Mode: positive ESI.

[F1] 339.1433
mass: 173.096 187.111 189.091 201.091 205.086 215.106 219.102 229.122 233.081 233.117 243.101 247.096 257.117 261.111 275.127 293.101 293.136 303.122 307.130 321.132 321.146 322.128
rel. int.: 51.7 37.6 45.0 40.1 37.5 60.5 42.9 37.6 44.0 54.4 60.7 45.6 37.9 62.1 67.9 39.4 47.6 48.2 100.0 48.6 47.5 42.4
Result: C17H23O7+; most likely C17H22O7 as [M+H]+. No structure assigned. Confidence 0.92. It comes off at 3.7 min.
Peaks:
257.117 = C16H17O3+
243.101 = C15H15O3+
233.117 = C14H17O3+
233.081 = C13H13O4+
229.122 = C15H17O2+
219.102 = C13H15O3+
215.106 = C14H15O2+
205.086 = C12H13O3+
201.091 = C13H13O2+
189.091 = C12H13O2+
187.111 = C13H15O+
173.096 = C12H13O+

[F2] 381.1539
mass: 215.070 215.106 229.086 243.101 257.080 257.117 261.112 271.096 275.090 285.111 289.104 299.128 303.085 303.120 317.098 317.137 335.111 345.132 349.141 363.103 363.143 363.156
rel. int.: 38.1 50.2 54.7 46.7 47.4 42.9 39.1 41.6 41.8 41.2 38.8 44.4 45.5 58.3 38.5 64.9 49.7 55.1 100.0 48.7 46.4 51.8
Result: The ion is C19H25O8+. A better scan would help confirm this. It comes off at 3.7 min.

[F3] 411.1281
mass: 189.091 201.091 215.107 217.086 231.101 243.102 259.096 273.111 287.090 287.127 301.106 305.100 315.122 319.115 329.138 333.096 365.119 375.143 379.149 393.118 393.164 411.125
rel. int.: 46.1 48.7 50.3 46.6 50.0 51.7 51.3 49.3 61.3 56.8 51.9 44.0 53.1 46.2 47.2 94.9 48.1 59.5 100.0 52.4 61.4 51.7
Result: Best ion formula, uncertain: C19H23O10+. It comes off at 3.7 min.

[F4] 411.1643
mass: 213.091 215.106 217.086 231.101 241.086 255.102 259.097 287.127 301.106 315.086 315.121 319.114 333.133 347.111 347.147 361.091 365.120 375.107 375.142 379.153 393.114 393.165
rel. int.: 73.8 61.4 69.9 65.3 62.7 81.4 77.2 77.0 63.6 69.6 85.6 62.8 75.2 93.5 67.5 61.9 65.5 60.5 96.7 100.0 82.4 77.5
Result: Best ion formula, uncertain: C20H27O9+. A better scan would help confirm this. It comes off at 3.8 min.

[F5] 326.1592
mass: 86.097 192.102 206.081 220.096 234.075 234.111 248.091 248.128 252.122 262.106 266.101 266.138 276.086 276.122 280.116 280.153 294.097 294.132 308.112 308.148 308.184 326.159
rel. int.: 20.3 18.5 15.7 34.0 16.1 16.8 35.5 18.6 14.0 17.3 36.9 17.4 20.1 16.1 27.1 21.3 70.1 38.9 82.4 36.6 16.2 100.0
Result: The ion is C16H24NO6+. A better scan would help confirm this. It comes off at 3.8 min.

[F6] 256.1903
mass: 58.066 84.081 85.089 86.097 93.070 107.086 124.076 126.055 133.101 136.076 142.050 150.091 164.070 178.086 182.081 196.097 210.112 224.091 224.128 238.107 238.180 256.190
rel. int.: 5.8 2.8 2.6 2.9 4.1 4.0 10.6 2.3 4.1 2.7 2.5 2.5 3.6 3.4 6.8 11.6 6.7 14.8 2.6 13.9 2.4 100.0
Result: Best ion formula, uncertain: C14H26NO3+. The call may need more than this one scan. It comes off at 3.8 min.

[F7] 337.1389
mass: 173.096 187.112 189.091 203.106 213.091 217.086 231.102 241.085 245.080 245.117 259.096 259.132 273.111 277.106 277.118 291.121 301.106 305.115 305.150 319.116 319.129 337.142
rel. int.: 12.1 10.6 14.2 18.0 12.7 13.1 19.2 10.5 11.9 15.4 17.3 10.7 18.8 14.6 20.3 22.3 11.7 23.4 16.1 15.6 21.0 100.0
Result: Best ion formula, uncertain: C16H21N2O6+. The call may need more than this one scan. Confidence 0.67. It comes off at 3.8 min.
Peaks:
337.142 = C16H21N2O6+ precursor
319.129 = C16H19N2O5+
277.118 = C14H17N2O4+
245.117 = C15H17O3+
231.102 = C14H15O3+
217.086 = C13H13O3+
213.091 = C14H13O2+
203.106 = C13H15O2+
189.091 = C12H13O2+
187.112 = C13H15O+
173.096 = C12H13O+

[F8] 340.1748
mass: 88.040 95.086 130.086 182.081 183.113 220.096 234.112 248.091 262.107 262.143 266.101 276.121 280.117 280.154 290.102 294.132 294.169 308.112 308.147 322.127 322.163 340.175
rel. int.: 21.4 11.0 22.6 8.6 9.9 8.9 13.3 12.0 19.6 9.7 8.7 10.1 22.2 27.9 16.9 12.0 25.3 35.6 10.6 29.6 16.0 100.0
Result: The ion is C17H26NO6+. A better scan would help confirm this. It comes off at 3.8 min.

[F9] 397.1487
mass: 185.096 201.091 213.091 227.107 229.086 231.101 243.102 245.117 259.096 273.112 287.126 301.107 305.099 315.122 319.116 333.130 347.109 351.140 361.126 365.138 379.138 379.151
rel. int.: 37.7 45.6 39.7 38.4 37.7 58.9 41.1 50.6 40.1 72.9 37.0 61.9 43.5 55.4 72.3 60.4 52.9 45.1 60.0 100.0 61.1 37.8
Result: C19H25O9+; most likely C19H24O9 as [M+H]+. No structure assigned. Confidence 0.91. It comes off at 3.8 min.
Peaks:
301.107 = C17H17O5+
273.112 = C16H17O4+
259.096 = C15H15O4+
245.117 = C15H17O3+
243.102 = C15H15O3+
231.101 = C14H15O3+
229.086 = C14H13O3+
227.107 = C15H15O2+
213.091 = C14H13O2+
201.091 = C13H13O2+
185.096 = C13H13O+

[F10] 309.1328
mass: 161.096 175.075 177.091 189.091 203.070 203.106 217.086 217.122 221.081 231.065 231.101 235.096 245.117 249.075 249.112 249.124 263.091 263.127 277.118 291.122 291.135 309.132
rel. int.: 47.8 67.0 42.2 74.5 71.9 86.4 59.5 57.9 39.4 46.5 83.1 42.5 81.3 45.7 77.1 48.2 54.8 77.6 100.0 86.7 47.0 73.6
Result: C16H21O6+; most likely C16H20O6 as [M+H]+. No structure assigned. Confidence 0.78. It comes off at 3.8 min.
Peaks:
309.132 = C16H21O6+ precursor
263.127 = C15H19O4+
263.091 = C14H15O5+
249.112 = C14H17O4+
249.075 = C13H13O5+
245.117 = C15H17O3+
231.101 = C14H15O3+
231.065 = C13H11O4+
221.081 = C12H13O4+
217.122 = C14H17O2+
217.086 = C13H13O3+
203.106 = C13H15O2+
203.070 = C12H11O3+
189.091 = C12H13O2+
177.091 = C11H13O2+
175.075 = C11H11O2+
161.096 = C11H13O+

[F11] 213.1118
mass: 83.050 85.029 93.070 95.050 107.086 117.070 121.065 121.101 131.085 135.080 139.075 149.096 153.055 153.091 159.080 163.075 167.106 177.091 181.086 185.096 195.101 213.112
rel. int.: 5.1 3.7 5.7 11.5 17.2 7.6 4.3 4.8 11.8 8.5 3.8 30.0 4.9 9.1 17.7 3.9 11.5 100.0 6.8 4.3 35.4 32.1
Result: C11H17O4+; most likely C11H16O4 as [M+H]+. No structure assigned. Confidence 0.75. It comes off at 3.9 min.
Peaks:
213.112 = C11H17O4+ precursor
195.101 = C11H15O3+
181.086 = C10H13O3+
177.091 = C11H13O2+
167.106 = C10H15O2+
159.080 = C11H11O+
153.091 = C9H13O2+
153.055 = C8H9O3+
149.096 = C10H13O+
135.080 = C9H11O+
131.085 = C10H11+
121.101 = C9H13+
121.065 = C8H9O+
117.070 = C9H9+
107.086 = C8H11+
95.050 = C6H7O+
93.070 = C7H9+
83.050 = C5H7O+

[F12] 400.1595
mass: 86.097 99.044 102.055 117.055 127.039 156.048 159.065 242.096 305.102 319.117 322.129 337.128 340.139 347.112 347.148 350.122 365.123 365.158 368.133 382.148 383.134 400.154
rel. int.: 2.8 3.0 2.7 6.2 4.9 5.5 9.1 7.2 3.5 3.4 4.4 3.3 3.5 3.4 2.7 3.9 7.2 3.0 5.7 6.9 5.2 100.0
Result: Mass differences fit NH3 to 383.134, H2O + NH3 to 365.123, C2H4O2 to 340.139. By mass alone: 127.039 C6H7O3+, 117.055 C5H9O3+, 102.055 C4H8NO2+, 99.044 C5H7O2+, 86.097 C5H12N+. Commonly read as 86.097 (leucine or isoleucine immonium), though other structures fit. No confident formula. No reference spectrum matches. It comes off at 3.9 min.

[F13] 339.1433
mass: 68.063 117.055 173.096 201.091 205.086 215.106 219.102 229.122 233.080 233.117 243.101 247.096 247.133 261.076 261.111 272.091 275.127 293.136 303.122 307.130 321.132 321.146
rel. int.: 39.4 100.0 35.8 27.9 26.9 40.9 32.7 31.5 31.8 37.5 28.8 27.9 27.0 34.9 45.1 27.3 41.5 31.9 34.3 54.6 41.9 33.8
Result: C17H23O7+; most likely C17H22O7 as [M+H]+. No structure assigned. Confidence 0.89. It comes off at 4.0 min.
Peaks:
261.076 = C14H13O5+
247.133 = C15H19O3+
243.101 = C15H15O3+
233.117 = C14H17O3+
229.122 = C15H17O2+
219.102 = C13H15O3+
215.106 = C14H15O2+
205.086 = C12H13O3+
201.091 = C13H13O2+
173.096 = C12H13O+
117.055 = C5H9O3+

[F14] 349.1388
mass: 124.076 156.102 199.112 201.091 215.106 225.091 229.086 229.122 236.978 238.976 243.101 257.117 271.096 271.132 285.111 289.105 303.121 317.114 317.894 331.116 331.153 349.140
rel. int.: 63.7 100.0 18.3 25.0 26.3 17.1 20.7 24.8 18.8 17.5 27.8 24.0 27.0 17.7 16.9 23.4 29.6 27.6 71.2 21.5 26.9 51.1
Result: C17H21N2O6+; most likely C17H20N2O6 as [M+H]+. No structure assigned. Confidence 0.84. It comes off at 4.1 min.
Peaks:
349.140 = C17H21N2O6+ precursor
317.114 = C16H17N2O5+
243.101 = C15H15O3+
229.122 = C15H17O2+
229.086 = C14H13O3+
225.091 = C15H13O2+
215.106 = C14H15O2+
201.091 = C13H13O2+
199.112 = C14H15O+
156.102 = C8H14NO2+
124.076 = C7H10NO+

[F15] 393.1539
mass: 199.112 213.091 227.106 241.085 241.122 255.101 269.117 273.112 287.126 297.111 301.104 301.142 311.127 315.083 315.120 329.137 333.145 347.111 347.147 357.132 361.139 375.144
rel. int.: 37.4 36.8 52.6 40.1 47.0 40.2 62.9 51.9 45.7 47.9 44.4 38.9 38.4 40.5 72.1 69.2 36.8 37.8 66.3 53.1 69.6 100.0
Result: Best ion formula, uncertain: C20H25O8+. This ion alone may not settle the call. It comes off at 4.2 min.

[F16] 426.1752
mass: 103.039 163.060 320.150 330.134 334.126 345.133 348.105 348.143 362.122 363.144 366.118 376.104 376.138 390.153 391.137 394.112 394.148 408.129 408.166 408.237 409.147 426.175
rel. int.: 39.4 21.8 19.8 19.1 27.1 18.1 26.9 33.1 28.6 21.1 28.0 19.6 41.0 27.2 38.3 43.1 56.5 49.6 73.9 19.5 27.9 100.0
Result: Best ion formula, uncertain: C20H28NO9+. It comes off at 4.2 min.

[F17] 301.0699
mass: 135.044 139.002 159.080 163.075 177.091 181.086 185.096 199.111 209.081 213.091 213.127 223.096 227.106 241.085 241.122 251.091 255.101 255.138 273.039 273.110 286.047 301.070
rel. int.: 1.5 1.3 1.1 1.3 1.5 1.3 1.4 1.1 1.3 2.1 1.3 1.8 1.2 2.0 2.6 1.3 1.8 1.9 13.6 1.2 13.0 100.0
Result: The ion is C16H13O6+. It comes off at 4.3 min.

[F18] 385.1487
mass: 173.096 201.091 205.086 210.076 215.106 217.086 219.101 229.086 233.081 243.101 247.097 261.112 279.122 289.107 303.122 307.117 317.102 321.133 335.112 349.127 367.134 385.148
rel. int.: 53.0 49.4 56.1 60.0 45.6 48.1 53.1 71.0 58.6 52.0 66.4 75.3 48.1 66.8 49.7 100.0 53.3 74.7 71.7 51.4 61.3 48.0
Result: C18H25O9+; most likely C18H24O9 as [M+H]+. No structure assigned. Confidence 0.93. It comes off at 4.3 min.
Peaks:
385.148 = C18H25O9+ precursor
335.112 = C17H19O7+
317.102 = C17H17O6+
289.107 = C16H17O5+
279.122 = C15H19O5+
261.112 = C15H17O4+
247.097 = C14H15O4+
243.101 = C15H15O3+
233.081 = C13H13O4+
217.086 = C13H13O3+
215.106 = C14H15O2+
205.086 = C12H13O3+
201.091 = C13H13O2+
173.096 = C12H13O+

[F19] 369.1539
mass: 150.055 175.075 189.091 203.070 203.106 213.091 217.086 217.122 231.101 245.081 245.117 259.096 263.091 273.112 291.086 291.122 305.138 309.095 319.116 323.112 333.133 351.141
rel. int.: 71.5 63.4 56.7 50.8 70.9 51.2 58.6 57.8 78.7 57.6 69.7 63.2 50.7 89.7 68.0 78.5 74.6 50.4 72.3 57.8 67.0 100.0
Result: C18H25O8+; most likely C18H24O8 as [M+H]+. No structure assigned. Confidence 0.88. It comes off at 4.3 min.
Peaks:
273.112 = C16H17O4+
245.117 = C15H17O3+
231.101 = C14H15O3+
217.122 = C14H17O2+
217.086 = C13H13O3+
203.106 = C13H15O2+
203.070 = C12H11O3+
189.091 = C12H13O2+
175.075 = C11H11O2+

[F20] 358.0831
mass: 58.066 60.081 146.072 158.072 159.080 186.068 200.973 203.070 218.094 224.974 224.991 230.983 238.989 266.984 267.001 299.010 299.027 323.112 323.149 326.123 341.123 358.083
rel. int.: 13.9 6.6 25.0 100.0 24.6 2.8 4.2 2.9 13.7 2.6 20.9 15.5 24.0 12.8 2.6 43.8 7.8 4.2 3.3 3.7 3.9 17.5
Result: Reads as calcium adduct ion (CaC10H24NO8S+). Confidence 0.54. It comes off at 4.4 min.

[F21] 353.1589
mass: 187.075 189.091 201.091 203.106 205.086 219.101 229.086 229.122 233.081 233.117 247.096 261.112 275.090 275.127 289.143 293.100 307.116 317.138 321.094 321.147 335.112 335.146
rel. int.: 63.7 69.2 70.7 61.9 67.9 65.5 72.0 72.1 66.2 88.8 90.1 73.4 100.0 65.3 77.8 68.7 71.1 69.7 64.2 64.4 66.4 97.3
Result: C18H25O7+; most likely C18H24O7 as [M+H]+. No structure assigned. It comes off at 4.4 min.

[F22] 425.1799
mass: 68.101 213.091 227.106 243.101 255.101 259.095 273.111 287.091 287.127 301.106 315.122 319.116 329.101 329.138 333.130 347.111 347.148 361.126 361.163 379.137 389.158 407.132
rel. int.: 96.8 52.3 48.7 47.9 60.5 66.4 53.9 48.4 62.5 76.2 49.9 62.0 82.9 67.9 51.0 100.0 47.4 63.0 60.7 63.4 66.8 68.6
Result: Best ion formula, uncertain: C21H29O9+. The call may need more than this one scan. It comes off at 4.4 min.

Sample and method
Source given for the study: environmental samples
Instrument: QExactive+
Sample metadata: material: seawater DOM extract (SPE PPL) mixed with algal extract; treatment: DOM plus medium algal extract (15 ug)
Data set: DOM LCMS Interlab Ring Trial - Lab 9
Accession: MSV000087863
